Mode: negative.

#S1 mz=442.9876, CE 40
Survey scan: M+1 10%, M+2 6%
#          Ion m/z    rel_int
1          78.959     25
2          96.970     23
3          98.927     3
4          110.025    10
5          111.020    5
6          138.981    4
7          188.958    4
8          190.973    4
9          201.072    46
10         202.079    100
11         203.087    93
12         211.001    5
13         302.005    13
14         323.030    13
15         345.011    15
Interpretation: Losses from the precursor: H3PO4 to 345.011. It comes off at 5.3 min.

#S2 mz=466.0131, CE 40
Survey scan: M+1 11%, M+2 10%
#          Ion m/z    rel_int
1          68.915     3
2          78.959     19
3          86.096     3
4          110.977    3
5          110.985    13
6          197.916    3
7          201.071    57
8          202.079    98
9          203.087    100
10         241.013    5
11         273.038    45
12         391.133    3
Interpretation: Probably not a sample metabolite as such: copper adduct ion, CuC14H20O12Na-. (p = 0.64). It comes off at 5.2 min.

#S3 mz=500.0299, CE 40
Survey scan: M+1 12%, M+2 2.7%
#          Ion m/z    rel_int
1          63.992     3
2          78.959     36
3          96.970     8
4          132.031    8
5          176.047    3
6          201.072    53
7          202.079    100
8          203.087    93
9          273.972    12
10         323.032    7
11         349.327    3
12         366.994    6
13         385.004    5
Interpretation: Probably not a sample metabolite as such: copper adduct ion, CuC16H23NO11S-. (p = 0.57). It comes off at 5.3 min.

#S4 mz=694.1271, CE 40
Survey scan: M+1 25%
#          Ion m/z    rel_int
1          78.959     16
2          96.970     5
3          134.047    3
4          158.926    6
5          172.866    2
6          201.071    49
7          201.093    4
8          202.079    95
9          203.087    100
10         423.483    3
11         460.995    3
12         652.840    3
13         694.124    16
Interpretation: Unknown. It comes off at 5.2 min.

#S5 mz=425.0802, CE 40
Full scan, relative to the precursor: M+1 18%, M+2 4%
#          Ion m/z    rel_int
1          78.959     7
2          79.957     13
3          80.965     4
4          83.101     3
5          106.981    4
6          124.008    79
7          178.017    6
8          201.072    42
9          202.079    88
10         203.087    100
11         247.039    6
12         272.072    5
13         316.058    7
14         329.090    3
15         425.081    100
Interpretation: Formula candidates: C21H17N2O6S- (score 0.35, explains 88%). It comes off at 5.2 min.

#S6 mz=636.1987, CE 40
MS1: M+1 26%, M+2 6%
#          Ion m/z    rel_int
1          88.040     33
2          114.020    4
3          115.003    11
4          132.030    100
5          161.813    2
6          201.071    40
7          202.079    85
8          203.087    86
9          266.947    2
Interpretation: Not annotated. It comes off at 5.2 min.

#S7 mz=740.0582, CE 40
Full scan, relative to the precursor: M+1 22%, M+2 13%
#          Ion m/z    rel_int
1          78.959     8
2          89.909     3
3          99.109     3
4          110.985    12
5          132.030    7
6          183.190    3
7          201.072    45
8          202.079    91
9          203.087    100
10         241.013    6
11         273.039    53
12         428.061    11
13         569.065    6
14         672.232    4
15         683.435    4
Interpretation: Formula candidates: C20H28N3O23P2- (score 0.78, explains 85%). Top candidate: [M-H]- of C20H29N3O23P2. Assuming C20H28N3O23P2-: fragment formulas: 569.065 C18H22N2O17P-, 428.061 C13H19NO13P-, 273.039 C7H14O9P-, 132.030 C4H6NO4-, 110.985 CH4O4P-, 78.959 O3P-. It comes off at 5.2 min.

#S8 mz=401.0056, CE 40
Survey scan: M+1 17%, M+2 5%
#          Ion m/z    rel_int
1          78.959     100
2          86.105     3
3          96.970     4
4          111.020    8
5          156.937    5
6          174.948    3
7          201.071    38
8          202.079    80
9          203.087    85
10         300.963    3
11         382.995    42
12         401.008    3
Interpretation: Losses from the precursor: H2O to 382.995. It comes off at 5.3 min.

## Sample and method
Instrument: Thermo Orbitrap Exploris 120
Run type: pooled QC
Run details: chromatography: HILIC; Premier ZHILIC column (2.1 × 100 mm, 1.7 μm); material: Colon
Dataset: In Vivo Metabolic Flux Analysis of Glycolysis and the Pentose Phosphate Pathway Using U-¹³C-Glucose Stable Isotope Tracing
